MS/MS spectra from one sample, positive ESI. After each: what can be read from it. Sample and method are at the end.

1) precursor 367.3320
149.132 [3]
166.159 [4]
183.186 [76] [C11H23N2+]
184.170 [3]
184.189 [4]
349.321 [100] [C22H41N2O+]
350.324 [13]
367.332 [80] [precursor]
-> Likely 1,13-diazacyclotetracosane-2,14-dione, O=C1CCCCCCCCCCNC(=O)CCCCCCCCCCN1 (C22H42N2O2, [M+H]+). Estimated probability 0.76. Retention 16.0 min.
Ranked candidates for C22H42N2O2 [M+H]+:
1,13-diazacyclotetracosane-2,14-dione, O=C1CCCCCCCCCCNC(=O)CCCCCCCCCCN1, p=0.76
not listed, p=0.24

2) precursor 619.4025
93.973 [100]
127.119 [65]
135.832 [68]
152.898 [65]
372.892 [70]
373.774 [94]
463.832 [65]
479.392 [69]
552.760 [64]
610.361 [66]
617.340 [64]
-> The ion is C30H60NaO11+. Another ion of the same compound would help confirm this. Retention 16.0 min.

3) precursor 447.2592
55.054 [4] [C4H7+]
69.069 [6] [C5H9+]
73.065 [2]
83.049 [4]
101.060 [20] [C5H9O2+]
111.044 [26] [C6H7O2+]
115.075 [22] [C6H11O2+]
129.055 [100] [C6H9O3+]
143.070 [32] [C7H11O3+]
147.065 [37] [C6H11O4+]
161.081 [57] [C7H13O4+]
183.102 [11] [C10H15O3+]
201.113 [8] [C10H17O4+]
215.128 [47] [C11H19O4+]
229.143 [13] [C12H21O4+]
287.186 [3]
-> Ion C22H39O9+, likely [M+H]+ of C22H38O9; structure open. Estimated probability 0.76. Retention 16.1 min.

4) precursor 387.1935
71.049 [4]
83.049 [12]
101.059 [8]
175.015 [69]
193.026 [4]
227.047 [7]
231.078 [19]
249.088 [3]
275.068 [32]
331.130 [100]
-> Precursor loses C4H8 to 331.130. Fragments with one fitting formula: 101.059 C5H9O2+, 83.049 C5H7O+. Tentative formulas, best first: C19H32O6P+, score 0.35. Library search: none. Retention 16.2 min.

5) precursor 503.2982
73.065 [100] [C4H9O+]
89.059 [48] [C4H9O2+]
98.984 [8] [H4O4P+]
101.096 [7] [C6H13O+]
107.070 [4] [C4H11O3+]
125.000 [4]
131.107 [22] [C7H15O2+]
145.122 [19] [C8H17O2+]
169.026 [2]
187.036 [16] [C4H12O6P+]
243.099 [22] [C8H20O6P+]
-> Tentative composition C22H48O10P+. Likely class: Organic phosphoric acids and derivatives. Estimated probability 0.81. Retention 16.2 min.

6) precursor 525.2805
171.099 [5] [C7H16NaO3+]
185.115 [20] [C8H18NaO3+]
233.055 [5] [C7H15NaO5P+]
247.070 [2]
251.066 [5] [C7H17NaO6P+]
265.081 [100] [C8H19NaO6P+]
279.097 [3]
395.181 [23] [C15H33NaO8P+]
-> Ion C22H47NaO10P+, likely [M+Na]+ of C22H47O10P; structure open. Estimated probability 0.81. Retention 16.2 min.
Ranked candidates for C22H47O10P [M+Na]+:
CCCCOCCOCCOP(=O)(OCCOCCOCCC)OCCOCCOCCC (in silico), p=0.19
not listed, p=0.81

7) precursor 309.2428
71.085 [16] [C5H11+]
81.070 [9] [C6H9+]
93.070 [11] [C7H9+]
95.085 [11] [C7H11+]
99.080 [17] [C6H11O+]
107.085 [9] [C8H11+]
109.101 [9] [C8H13+]
121.101 [14] [C9H13+]
133.101 [8] [C10H13+]
135.117 [8] [C10H15+]
137.096 [11] [C9H13O+]
139.112 [9] [C9H15O+]
151.112 [28] [C10H15O+]
165.127 [12] [C11H17O+]
179.143 [9] [C12H19O+]
221.154 [13] [C14H21O2+]
277.216 [100] [C18H29O2+]
309.242 [19] [precursor]
-> Probably FA 18:3;O methyl ester, C19H32O3, as [M+H]+. Estimated probability 0.73. Retention 16.3 min.

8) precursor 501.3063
55.054 [3]
69.070 [14] [C5H9+]
83.049 [6] [C5H7O+]
101.060 [31] [C5H9O2+]
111.044 [30] [C6H7O2+]
129.055 [100] [C6H9O3+]
130.058 [5]
133.101 [3]
147.065 [76] [C6H11O4+]
148.069 [3]
151.112 [4]
179.107 [9] [C11H15O2+]
183.102 [12] [C10H15O3+]
197.117 [8] [C11H17O3+]
201.112 [33] [C10H17O4+]
215.128 [18] [C11H19O4+]
269.175 [4]
415.232 [3]
-> Tentative composition C26H45O9+. Estimated probability 0.70. Retention 16.3 min.

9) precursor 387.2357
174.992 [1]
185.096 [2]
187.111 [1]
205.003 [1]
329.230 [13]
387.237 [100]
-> Tentative formulas, best first: C18H36NaO7+, score 0.16. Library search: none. Retention 16.4 min.

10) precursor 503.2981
73.065 [100] [C4H9O+]
89.060 [34] [C4H9O2+]
98.984 [9] [H4O4P+]
101.096 [6] [C6H13O+]
107.070 [4]
125.000 [3]
131.107 [22] [C7H15O2+]
145.122 [15] [C8H17O2+]
169.026 [2]
187.037 [11] [C4H12O6P+]
243.100 [16] [C8H20O6P+]
-> Tentative composition C22H48O10P+. Estimated probability 0.81. Retention 16.5 min.

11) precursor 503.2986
73.065 [100] [C4H9O+]
89.059 [35] [C4H9O2+]
98.984 [6] [H4O4P+]
101.096 [5] [C6H13O+]
107.070 [2]
125.000 [3]
131.107 [24] [C7H15O2+]
145.122 [13] [C8H17O2+]
187.037 [11] [C4H12O6P+]
243.099 [18] [C8H20O6P+]
-> Tentative composition C22H48O10P+. Estimated probability 0.81. Retention 16.5 min.

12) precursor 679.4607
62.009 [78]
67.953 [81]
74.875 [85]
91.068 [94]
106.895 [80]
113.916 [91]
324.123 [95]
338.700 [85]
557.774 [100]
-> The ion is C33H68NaO12+. Another ion of the same compound would help confirm this. Retention 16.5 min.

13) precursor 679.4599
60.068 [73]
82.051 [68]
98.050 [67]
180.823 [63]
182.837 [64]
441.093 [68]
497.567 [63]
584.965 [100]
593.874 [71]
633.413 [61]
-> The ion is C33H68NaO12+. Another ion of the same compound would help confirm this. Retention 16.5 min.

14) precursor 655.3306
129.054 [25] [C6H9O3+]
147.065 [25] [C6H11O4+]
241.104 [12] [C10H18NaO5+]
287.186 [21] [C15H27O5+]
309.168 [11] [C15H26NaO5+]
369.152 [100] [C16H26NaO8+]
370.156 [20]
383.167 [32] [C17H28NaO8+]
437.214 [73] [C21H34NaO8+]
438.217 [14]
441.210 [51] [C20H34NaO9+]
442.224 [12]
455.225 [47] [C21H36NaO9+]
509.272 [36] [C25H42NaO9+]
510.291 [13]
527.298 [22]
583.294 [70]
584.297 [22]
-> Ion C31H52NaO13+, likely [M+Na]+ of C31H52O13; structure open. This scan alone may not settle the call. Estimated probability 0.85. Retention 16.7 min.

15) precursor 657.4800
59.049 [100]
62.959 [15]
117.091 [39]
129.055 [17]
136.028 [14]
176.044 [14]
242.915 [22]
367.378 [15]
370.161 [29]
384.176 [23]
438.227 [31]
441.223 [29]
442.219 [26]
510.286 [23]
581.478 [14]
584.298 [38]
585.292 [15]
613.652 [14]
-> Tentative composition C33H69O12+. This scan alone may not settle the call. Retention 16.7 min.

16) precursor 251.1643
57.070 [9] [C4H9+]
139.039 [13] [C7H7O3+]
195.102 [100] [C11H15O3+]
251.164 [61] [precursor]
-> [M+H]+ of C15H22O3; best candidate, uncertain: 3,5-Di-Tert-Butyl-4-Hydroxybenzoic Acid, CC(C)(C)c1cc(C(=O)O)cc(C(C)(C)C)c1O. Estimated probability 0.57. Retention 16.7 min.
Ranked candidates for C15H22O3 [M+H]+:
3,5-Di-Tert-Butyl-4-Hydroxybenzoic Acid, CC(C)(C)c1cc(C(=O)O)cc(C(C)(C)C)c1O, p=0.57
not listed, p=0.43

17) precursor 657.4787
57.033 [7] [C3H5O+]
59.049 [100] [C3H7O+]
61.928 [3]
99.081 [3]
108.005 [3]
115.076 [7] [C6H11O2+]
117.091 [31] [C6H13O2+]
125.909 [3]
127.077 [3]
168.199 [3]
178.042 [3]
198.212 [3]
251.216 [3]
478.674 [3]
518.553 [3]
584.292 [3]
600.557 [3]
649.410 [3]
-> Likely PPG (11), CC(O)COC(C)COC(C)COC(C)COC(C)COC(C)COC(C)COC(C)COC(C)COC(C)COC(C)CO (C33H68O12, [M+H]+). Likely class: Organooxygen compounds. Estimated probability 0.90. Retention 16.7 min.
Ranked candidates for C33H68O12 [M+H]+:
PPG (11), CC(O)COC(C)COC(C)COC(C)COC(C)COC(C)COC(C)COC(C)COC(C)COC(C)COC(C)CO, p=0.90
not listed, p=0.10

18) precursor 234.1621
69.070 [14] [C5H9+]
81.070 [13] [C6H9+]
83.085 [42] [C6H11+]
86.060 [8] [C4H8NO+]
95.085 [12] [C7H11+]
97.064 [12] [C6H9O+]
97.101 [36] [C7H13+]
100.075 [20] [C5H10NO+]
107.085 [14] [C8H11+]
111.080 [15] [C7H11O+]
114.091 [22] [C6H12NO+]
121.101 [16] [C9H13+]
125.096 [11] [C8H13O+]
128.107 [12] [C7H14NO+]
163.148 [51]
181.159 [21]
198.185 [29] [C12H24NO+]
234.162 [100] [precursor]
-> Tentative composition C12H25ClNO+. Estimated probability 0.79. Retention 16.8 min.

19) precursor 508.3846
83.085 [10] [C6H11+]
89.059 [53] [C4H9O2+]
93.070 [13] [C7H9+]
95.085 [24] [C7H11+]
107.085 [26] [C8H11+]
109.101 [18] [C8H13+]
121.101 [22] [C9H13+]
125.096 [9] [C8H13O+]
133.086 [52] [C6H13O3+]
135.117 [100] [C10H15+]
149.132 [10] [C11H17+]
153.127 [22] [C10H17O+]
191.180 [10] [C14H23+]
199.020 [5]
215.025 [5]
283.178 [8]
383.925 [5]
431.105 [5]
-> Ion C26H54NO8+, likely [M+NH4]+ of C26H50O8; structure open. Estimated probability 0.74. Retention 16.9 min.

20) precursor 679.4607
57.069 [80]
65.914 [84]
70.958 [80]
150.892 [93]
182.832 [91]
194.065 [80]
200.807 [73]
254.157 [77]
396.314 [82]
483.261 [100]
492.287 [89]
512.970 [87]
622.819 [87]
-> The ion is C33H68NaO12+. Another ion of the same compound would help confirm this. Retention 17.0 min.

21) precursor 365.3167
83.085 [3]
100.112 [39] [C6H14N+]
138.128 [5] [C9H16N+]
166.123 [16] [C10H16NO+]
184.134 [100] [C10H18NO2+]
265.228 [38] [C16H29N2O+]
266.212 [21] [C16H28NO2+]
283.239 [3]
365.317 [35] [precursor]
-> [M+H]+ of C22H40N2O2; a weak lead is N,N'-dicyclohexyldecanediamide, O=C(CCCCCCCCC(=O)NC1CCCCC1)NC1CCCCC1 or something close to it. Estimated probability 0.50. Retention 17.0 min.
Ranked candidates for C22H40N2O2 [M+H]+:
N,N'-dicyclohexyldecanediamide, O=C(CCCCCCCCC(=O)NC1CCCCC1)NC1CCCCC1, p=0.39
not listed, p=0.61

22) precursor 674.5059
57.033 [11] [C3H5O+]
57.070 [5] [C4H9+]
59.049 [100] [C3H7O+]
69.073 [5]
75.918 [5]
89.060 [5] [C4H9O2+]
99.080 [22] [C6H11O+]
115.075 [13] [C6H11O2+]
117.091 [44] [C6H13O2+]
122.015 [6]
237.876 [5]
396.031 [6]
406.248 [6]
409.127 [5]
434.840 [5]
500.995 [5]
588.991 [6]
668.437 [6]
-> Likely PPG (11), CC(O)COC(C)COC(C)COC(C)COC(C)COC(C)COC(C)COC(C)COC(C)COC(C)COC(C)CO (C33H68O12, [M+NH4]+). Likely class: Organooxygen compounds. Estimated probability 0.88. Retention 17.1 min.
Ranked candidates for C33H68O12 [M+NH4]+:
PPG (11), CC(O)COC(C)COC(C)COC(C)COC(C)COC(C)COC(C)COC(C)COC(C)COC(C)COC(C)CO, p=0.88
not listed, p=0.12

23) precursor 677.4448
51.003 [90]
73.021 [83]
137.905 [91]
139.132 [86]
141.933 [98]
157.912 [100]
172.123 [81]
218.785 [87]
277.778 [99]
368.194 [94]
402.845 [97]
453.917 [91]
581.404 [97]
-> The ion is C33H66NaO12+. Another ion of the same compound would help confirm this. Retention 17.2 min.

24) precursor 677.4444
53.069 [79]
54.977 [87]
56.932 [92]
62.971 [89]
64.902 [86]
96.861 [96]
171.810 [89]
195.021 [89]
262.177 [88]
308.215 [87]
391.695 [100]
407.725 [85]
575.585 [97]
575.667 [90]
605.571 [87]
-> The ion is C33H66NaO12+. Another ion of the same compound would help confirm this. Retention 17.3 min.

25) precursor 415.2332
55.054 [4]
69.070 [12] [C5H9+]
83.049 [7] [C5H7O+]
101.060 [33] [C5H9O2+]
111.044 [31] [C6H7O2+]
129.055 [100] [C6H9O3+]
130.058 [5]
147.065 [67] [C6H11O4+]
148.069 [4]
151.112 [2]
179.107 [4] [C11H15O2+]
183.102 [12] [C10H15O3+]
197.118 [4] [C11H17O3+]
201.112 [30] [C10H17O4+]
202.116 [3]
215.128 [8] [C11H19O4+]
415.234 [2] [precursor]
-> Ion C21H35O8+, likely [M+H]+ of C21H34O8; structure open. Estimated probability 0.85. Retention 17.4 min.

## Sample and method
Acquired on: Q Exactive
Study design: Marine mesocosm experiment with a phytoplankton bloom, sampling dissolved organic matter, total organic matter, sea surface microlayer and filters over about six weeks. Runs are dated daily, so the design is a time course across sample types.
Run details: run type: blank
Data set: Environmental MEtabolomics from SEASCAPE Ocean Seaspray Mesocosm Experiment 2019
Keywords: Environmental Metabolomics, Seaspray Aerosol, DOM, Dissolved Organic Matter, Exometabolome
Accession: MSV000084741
